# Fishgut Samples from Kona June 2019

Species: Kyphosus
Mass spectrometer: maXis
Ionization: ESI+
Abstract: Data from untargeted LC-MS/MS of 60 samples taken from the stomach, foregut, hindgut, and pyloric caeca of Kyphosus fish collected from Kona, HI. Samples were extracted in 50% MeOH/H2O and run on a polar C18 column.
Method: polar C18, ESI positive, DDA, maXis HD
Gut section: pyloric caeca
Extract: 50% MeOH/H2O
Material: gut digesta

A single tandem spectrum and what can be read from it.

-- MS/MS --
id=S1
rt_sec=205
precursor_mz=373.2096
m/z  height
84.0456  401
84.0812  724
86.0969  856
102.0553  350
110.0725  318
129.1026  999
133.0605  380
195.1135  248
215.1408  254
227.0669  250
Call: By mass alone: 102.0553 C4H8NO2+, 86.0969 C5H12N+, 84.0812 C5H10N+, 84.0456 C4H6NO+. No formula scored well. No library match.
